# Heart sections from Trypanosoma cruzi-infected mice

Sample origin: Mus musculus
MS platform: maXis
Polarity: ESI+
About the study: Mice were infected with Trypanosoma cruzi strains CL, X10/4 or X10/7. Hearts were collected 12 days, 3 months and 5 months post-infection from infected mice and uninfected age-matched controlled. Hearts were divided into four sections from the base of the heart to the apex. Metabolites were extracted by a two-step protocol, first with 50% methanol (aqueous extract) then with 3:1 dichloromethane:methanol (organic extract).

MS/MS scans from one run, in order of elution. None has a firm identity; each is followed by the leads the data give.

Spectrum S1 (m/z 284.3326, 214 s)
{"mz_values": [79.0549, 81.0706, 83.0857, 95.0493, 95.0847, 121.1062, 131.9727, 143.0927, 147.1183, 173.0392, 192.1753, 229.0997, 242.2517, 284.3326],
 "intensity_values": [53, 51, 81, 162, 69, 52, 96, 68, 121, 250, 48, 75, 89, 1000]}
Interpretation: Low-mass fragments fit 83.0857 C6H11+, 81.0706 C6H9+, 79.0549 C6H7+.

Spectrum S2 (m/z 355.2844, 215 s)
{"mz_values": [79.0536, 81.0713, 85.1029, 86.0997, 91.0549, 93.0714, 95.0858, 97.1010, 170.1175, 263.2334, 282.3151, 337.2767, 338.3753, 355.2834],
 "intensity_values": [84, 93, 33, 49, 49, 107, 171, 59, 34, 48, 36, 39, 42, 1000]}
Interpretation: Precursor loses H2O to 337.2767. Low-mass fragments fit 97.1010 C7H13+, 93.0714 C7H9+, 91.0549 C7H7+, 85.1029 C6H13+, 81.0713 C6H9+. Commonly read as 91.0549 (benzyl or tropylium), though other structures fit.

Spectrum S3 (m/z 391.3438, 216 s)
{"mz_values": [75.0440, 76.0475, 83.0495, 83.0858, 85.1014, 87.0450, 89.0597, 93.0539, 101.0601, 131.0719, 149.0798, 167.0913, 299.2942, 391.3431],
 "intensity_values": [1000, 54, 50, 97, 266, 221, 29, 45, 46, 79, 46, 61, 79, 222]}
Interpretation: [M+H]+ of C22H46O5; a weak lead is 3-(3-hexadecoxy-2-hydroxypropoxy)propane-1,2-diol, CCCCCCCCCCCCCCCCOCC(O)COCC(O)CO or something close to it. Class: Glycerolipids.
Candidates for C22H46O5 [M+H]+, with the chance of each: 3-(3-hexadecoxy-2-hydroxypropoxy)propane-1,2-diol, CCCCCCCCCCCCCCCCOCC(O)COCC(O)CO (28%); CC(C)CCCC(C)CCCC(C)CCCOCC(O)COCC(O)CO (18%); none of these (54%)
Fragment ions: 75.0440 = C3H7O2+; 83.0495 = C5H7O+; 83.0858 = C6H11+; 85.1014 = C6H13+; 87.0450 = C4H7O2+; 93.0539 = C3H9O3+; 101.0601 = C5H9O2+; 131.0719 = C6H11O3+; 149.0798 = C6H13O4+; 167.0913 = C6H15O5+; 299.2942 = C19H39O2+ loss of C3H8O3; 391.3431 = C22H47O5+ precursor

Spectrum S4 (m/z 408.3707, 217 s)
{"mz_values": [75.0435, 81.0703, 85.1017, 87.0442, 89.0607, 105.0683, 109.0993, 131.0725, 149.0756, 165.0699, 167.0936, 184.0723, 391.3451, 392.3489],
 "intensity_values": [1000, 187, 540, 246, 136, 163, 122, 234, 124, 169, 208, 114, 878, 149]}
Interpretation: Tentative composition C22H50NO5+. Another ion of the same compound would help confirm this.
Fragment ions: 75.0435 = C3H7O2+; 81.0703 = C6H9+; 85.1017 = C6H13+; 87.0442 = C4H7O2+; 167.0936 = C6H15O5+; 391.3451 = C22H47O5+ loss of NH3

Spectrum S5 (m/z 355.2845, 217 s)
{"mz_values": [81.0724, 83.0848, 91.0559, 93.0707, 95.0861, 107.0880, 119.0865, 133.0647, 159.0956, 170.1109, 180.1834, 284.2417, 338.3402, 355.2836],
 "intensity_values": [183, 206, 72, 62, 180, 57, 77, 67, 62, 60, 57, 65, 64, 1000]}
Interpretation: Tentative composition C21H39O4+.
Fragment ions: 83.0848 = C6H11+; 91.0559 = C7H7+; 93.0707 = C7H9+; 95.0861 = C7H11+; 119.0865 = C9H11+; 133.0647 = C9H9O+; 355.2836 = C21H39O4+ precursor

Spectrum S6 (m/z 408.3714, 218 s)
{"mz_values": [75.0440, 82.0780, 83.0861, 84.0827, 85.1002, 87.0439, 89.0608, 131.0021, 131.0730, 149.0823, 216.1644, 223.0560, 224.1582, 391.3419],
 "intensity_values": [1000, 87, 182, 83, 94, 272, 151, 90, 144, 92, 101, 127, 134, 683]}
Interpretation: Low-mass fragments fit 89.0608 C4H9O2+, 87.0439 C4H7O2+, 85.1002 C6H13+, 83.0861 C6H11+, 75.0440 C3H7O2+. Commonly read as 89.0608 (polyethylene glycol unit), though other structures fit.

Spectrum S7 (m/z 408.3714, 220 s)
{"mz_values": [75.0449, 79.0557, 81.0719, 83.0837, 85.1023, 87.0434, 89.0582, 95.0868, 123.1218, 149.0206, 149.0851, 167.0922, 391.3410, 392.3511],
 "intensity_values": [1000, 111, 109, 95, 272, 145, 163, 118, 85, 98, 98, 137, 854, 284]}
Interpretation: Low-mass fragments fit 95.0868 C7H11+, 87.0434 C4H7O2+, 85.1023 C6H13+, 79.0557 C6H7+, 75.0449 C3H7O2+.

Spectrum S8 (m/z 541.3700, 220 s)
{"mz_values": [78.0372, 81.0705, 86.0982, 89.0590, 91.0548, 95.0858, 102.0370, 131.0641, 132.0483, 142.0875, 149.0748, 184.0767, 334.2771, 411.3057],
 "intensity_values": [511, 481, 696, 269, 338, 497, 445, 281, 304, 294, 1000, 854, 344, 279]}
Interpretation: Formula candidates: C29H53N2O5S+, score 0.28. Low-mass fragments fit 91.0548 C7H7+, 89.0590 C4H9O2+, 86.0982 C5H12N+, 81.0705 C6H9+. Commonly read as 91.0548 (benzyl or tropylium), 89.0590 (polyethylene glycol unit), 86.0982 (leucine or isoleucine immonium), though other structures fit.

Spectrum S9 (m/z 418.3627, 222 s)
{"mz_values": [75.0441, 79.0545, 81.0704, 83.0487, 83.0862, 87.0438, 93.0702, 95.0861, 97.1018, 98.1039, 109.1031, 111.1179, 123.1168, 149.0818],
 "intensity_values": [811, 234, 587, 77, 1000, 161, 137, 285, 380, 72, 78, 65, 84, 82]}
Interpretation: Low-mass fragments fit 111.1179 C8H15+, 109.1031 C8H13+, 97.1018 C7H13+, 95.0861 C7H11+, 87.0438 C4H7O2+, 83.0862 C6H11+, 81.0704 C6H9+, 75.0441 C3H7O2+.

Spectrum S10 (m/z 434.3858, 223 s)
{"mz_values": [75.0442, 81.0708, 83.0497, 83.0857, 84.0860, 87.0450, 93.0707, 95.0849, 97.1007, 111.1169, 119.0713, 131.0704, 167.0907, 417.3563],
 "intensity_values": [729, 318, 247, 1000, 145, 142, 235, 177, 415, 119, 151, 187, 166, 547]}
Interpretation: Tentative composition C24H52NO5+. Another ion of the same compound would help confirm this.
Fragment ions: 75.0442 = C3H7O2+; 81.0708 = C6H9+; 83.0497 = C5H7O+; 83.0857 = C6H11+; 87.0450 = C4H7O2+; 93.0707 = C7H9+; 95.0849 = C7H11+; 97.1007 = C7H13+; 111.1169 = C8H15+; 119.0713 = C5H11O3+; 131.0704 = C6H11O3+; 167.0907 = C6H15O5+; 417.3563 = C24H49O5+ loss of NH3

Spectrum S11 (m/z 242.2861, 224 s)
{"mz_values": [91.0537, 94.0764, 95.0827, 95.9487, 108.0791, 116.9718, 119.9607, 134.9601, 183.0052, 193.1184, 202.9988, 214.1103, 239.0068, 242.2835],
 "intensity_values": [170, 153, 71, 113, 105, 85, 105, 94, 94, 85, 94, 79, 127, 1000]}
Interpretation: Tentative composition C16H36N+. This scan alone may not settle the call.

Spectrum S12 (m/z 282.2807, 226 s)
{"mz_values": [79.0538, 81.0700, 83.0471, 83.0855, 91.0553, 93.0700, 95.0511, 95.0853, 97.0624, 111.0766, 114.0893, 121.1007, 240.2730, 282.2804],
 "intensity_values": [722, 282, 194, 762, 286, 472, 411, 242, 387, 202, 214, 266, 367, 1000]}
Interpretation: Tentative composition C18H36NO+.

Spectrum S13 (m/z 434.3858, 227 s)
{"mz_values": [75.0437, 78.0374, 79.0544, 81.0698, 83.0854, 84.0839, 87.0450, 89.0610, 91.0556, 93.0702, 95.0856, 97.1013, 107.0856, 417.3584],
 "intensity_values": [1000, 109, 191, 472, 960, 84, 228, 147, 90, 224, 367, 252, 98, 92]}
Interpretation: Tentative composition C24H52NO5+. Another ion of the same compound would help confirm this.
Fragment ions: 75.0437 = C3H7O2+; 79.0544 = C6H7+; 81.0698 = C6H9+; 83.0854 = C6H11+; 87.0450 = C4H7O2+; 91.0556 = C7H7+; 93.0702 = C7H9+; 95.0856 = C7H11+; 97.1013 = C7H13+; 107.0856 = C8H11+; 417.3584 = C24H49O5+ loss of NH3

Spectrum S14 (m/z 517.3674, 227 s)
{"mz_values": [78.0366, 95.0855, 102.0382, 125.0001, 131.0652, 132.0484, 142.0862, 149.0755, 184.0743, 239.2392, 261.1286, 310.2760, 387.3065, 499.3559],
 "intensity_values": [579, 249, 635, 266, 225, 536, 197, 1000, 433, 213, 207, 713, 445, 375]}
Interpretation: Formula candidates: C27H53N2O5S+, score 0.57. The first would be C27H52N2O5S as [M+H]+. Under C27H53N2O5S+: fragment formulas: 499.3559 C27H51N2O4S+, 310.2760 C19H36NO2+, 239.2392 C16H31O+, 149.0755 C5H13N2OS+, 142.0862 C7H12NO2+, 132.0484 C5H10NOS+, 131.0652 C5H11N2S+, 102.0382 C4H8NS+, 95.0855 C7H11+, 78.0366 C2H8NS+. Precursor loses H2O to 499.3559.

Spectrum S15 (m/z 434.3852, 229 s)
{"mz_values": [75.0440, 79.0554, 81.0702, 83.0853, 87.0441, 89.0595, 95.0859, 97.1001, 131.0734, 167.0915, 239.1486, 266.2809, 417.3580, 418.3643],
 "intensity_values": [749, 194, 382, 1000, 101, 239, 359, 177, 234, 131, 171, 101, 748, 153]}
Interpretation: Tentative composition C24H52NO5+. Another ion of the same compound would help confirm this.
Fragment ions: 75.0440 = C3H7O2+; 79.0554 = C6H7+; 81.0702 = C6H9+; 83.0853 = C6H11+; 87.0441 = C4H7O2+; 95.0859 = C7H11+; 97.1001 = C7H13+; 167.0915 = C6H15O5+; 417.3580 = C24H49O5+ loss of NH3

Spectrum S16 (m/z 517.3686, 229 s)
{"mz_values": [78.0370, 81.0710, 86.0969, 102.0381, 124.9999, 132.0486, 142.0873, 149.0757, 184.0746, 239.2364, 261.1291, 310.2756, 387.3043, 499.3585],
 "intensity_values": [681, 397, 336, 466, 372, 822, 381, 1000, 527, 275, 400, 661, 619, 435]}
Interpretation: Formula candidates: C27H53N2O5S+, score 0.52. The first would be C27H52N2O5S as [M+H]+. Under C27H53N2O5S+: peaks explained: 499.3585 C27H51N2O4S+, 310.2756 C19H36NO2+, 239.2364 C16H31O+, 149.0757 C5H13N2OS+, 142.0873 C7H12NO2+, 132.0486 C5H10NOS+, 102.0381 C4H8NS+, 86.0969 C5H12N+, 81.0710 C6H9+, 78.0370 C2H8NS+. Precursor loses H2O to 499.3585.

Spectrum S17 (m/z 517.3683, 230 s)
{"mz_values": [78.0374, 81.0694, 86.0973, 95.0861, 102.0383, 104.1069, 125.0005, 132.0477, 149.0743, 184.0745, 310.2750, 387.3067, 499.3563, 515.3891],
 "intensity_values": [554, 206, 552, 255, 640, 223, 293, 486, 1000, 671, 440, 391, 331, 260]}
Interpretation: Formula candidates: C27H53N2O5S+, score 0.52. The first would be C27H52N2O5S as [M+H]+. Under C27H53N2O5S+: assigned ions: 499.3563 C27H51N2O4S+, 310.2750 C19H36NO2+, 149.0743 C5H13N2OS+, 132.0477 C5H10NOS+, 104.1069 C5H14NO+, 102.0383 C4H8NS+, 95.0861 C7H11+, 86.0973 C5H12N+, 81.0694 C6H9+, 78.0374 C2H8NS+. Precursor loses H2O to 499.3563.

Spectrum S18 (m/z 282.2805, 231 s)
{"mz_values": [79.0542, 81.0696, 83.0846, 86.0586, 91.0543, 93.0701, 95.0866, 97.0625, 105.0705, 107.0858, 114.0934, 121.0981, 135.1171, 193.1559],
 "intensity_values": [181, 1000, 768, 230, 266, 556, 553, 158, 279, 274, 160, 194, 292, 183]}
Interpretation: Formula candidates: C18H36NO+, score 0.68. The first would be C18H35NO as [M+H]+. Under C18H36NO+: assigned ions: 135.1171 C10H15+, 107.0858 C8H11+, 105.0705 C8H9+, 95.0866 C7H11+, 93.0701 C7H9+, 91.0543 C7H7+, 83.0846 C6H11+, 81.0696 C6H9+, 79.0542 C6H7+.

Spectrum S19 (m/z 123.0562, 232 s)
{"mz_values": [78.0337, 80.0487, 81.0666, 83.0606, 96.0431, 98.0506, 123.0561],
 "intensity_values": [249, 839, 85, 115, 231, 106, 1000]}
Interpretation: Likely Nicotinamide, NC(=O)c1cccnc1 (C6H6N2O, [M+H]+). Class: Pyridines and derivatives.
Candidates for C6H6N2O [M+H]+, with the chance of each: Nicotinamide, NC(=O)c1cccnc1 (88%); none of these (12%)
Fragment ions: 78.0337 = C5H4N+ loss of CH3NO; 80.0487 = C5H6N+ loss of HNCO; 96.0431 = C5H6NO+ loss of HCN; 123.0561 = C6H7N2O+ precursor

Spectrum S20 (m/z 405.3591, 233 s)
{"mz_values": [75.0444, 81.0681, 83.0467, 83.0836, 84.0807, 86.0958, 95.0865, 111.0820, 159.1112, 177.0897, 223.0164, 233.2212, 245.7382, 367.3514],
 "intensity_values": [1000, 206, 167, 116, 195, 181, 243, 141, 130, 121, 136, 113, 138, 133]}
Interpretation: Low-mass fragments fit 111.0820 C7H11O+, 95.0865 C7H11+, 86.0958 C5H12N+, 84.0807 C5H10N+, 75.0444 C3H7O2+. Commonly read as 84.0807 (lysine or pipecolate immonium), though other structures fit.

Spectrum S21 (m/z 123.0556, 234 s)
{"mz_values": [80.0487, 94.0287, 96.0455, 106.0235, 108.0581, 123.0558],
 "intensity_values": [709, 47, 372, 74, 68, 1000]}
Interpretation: Ion C6H7N2O+, likely [M+H]+ of C6H6N2O; structure open.
Candidates for C6H6N2O [M+H]+, with the chance of each: Nicotinamide, NC(=O)c1cccnc1 (8%); Isonicotinamide, NC(=O)c1ccncc1 (4%); none of these (88%)
Fragment ions: 80.0487 = C5H6N+ loss of HNCO; 94.0287 = C5H4NO+ loss of CH3N; 96.0455 = C5H6NO+ loss of HCN; 123.0558 = C6H7N2O+ precursor

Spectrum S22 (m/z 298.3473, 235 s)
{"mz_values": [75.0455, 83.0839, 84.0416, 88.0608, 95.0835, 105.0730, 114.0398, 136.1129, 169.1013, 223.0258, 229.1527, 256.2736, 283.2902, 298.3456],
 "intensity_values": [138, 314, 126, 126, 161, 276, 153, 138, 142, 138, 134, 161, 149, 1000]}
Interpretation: Low-mass fragments fit 75.0455 C3H7O2+.

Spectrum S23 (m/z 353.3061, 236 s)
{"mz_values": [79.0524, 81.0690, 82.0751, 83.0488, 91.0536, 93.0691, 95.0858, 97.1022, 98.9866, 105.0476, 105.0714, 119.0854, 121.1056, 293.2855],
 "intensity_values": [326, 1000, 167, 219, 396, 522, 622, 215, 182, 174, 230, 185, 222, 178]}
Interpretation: Precursor loses C2H4O2 to 293.2855. Low-mass fragments fit 97.1022 C7H13+.

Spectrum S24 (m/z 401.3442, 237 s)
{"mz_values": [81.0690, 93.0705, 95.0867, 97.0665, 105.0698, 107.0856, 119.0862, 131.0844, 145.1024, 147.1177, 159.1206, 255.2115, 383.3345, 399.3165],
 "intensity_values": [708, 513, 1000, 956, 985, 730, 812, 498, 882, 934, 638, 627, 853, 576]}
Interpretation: Ion C27H45O2+, likely [M+H]+ of C27H44O2; structure open.
Candidates for C27H44O2 [M+H]+, with the chance of each: 20S-hydroxycholecalciferol, C=C1CCC(O)CC1=CC=C1CCCC2(C)C1CCC2C(C)(O)CCCC(C)C (7%); 22-Hydroxyvitamin D3, C=C1CCC(O)CC1=CC=C1CCCC2(C)C1CCC2C(C)C(O)CCC(C)C (6%); Calcidiol, C=C1CCC(O)CC1=CC=C1CCCC2(C)C1CCC2C(C)CCCC(C)(C)O (6%); C=C1CCC(O)CC1=CC=C1CCC(C)C2C1CCC2C(C)(O)CCCC(C)C (4%); none of these (77%)
Fragment ions: 81.0690 = C6H9+; 93.0705 = C7H9+; 95.0867 = C7H11+; 97.0665 = C6H9O+; 105.0698 = C8H9+; 107.0856 = C8H11+; 119.0862 = C9H11+; 131.0844 = C10H11+; 145.1024 = C11H13+; 147.1177 = C11H15+; 255.2115 = C19H27+; 383.3345 = C27H43O+ loss of H2O

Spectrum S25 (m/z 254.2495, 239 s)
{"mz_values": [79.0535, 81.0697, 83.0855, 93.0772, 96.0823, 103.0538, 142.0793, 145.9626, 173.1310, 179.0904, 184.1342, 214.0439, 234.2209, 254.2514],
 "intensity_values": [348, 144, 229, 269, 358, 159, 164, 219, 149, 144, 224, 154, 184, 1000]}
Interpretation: Low-mass fragments fit 96.0823 C6H10N+, 83.0855 C6H11+.

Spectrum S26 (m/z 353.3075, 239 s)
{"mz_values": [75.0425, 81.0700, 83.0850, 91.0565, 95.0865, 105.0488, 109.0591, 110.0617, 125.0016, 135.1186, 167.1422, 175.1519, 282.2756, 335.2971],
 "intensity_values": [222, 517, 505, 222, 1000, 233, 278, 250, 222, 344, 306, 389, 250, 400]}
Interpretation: Precursor loses H2O to 335.2971. Low-mass fragments fit 135.1186 C10H15+, 110.0617 C6H8NO+, 95.0865 C7H11+, 83.0850 C6H11+.

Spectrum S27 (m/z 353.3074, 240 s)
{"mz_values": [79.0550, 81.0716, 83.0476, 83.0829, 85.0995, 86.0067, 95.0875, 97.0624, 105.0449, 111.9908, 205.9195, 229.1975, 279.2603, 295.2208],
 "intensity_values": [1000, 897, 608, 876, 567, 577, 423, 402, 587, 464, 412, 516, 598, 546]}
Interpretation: Low-mass fragments fit 95.0875 C7H11+, 81.0716 C6H9+, 79.0550 C6H7+.

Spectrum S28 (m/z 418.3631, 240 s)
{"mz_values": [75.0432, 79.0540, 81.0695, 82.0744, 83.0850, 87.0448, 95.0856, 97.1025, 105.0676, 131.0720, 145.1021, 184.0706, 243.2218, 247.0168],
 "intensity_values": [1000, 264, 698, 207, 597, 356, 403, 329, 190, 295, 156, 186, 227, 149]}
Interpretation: Formula candidates: C22H48N3O4+, score 0.15. Low-mass fragments fit 145.1021 C11H13+, 97.1025 C7H13+, 87.0448 C4H7O2+, 83.0850 C6H11+, 75.0432 C3H7O2+.

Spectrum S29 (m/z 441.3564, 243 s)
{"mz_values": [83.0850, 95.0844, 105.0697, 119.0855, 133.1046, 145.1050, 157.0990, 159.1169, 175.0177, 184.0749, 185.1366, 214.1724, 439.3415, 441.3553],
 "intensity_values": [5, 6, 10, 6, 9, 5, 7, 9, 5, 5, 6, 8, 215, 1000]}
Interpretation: The ion is C24H50NaO5+. Another ion of the same compound would help confirm this.
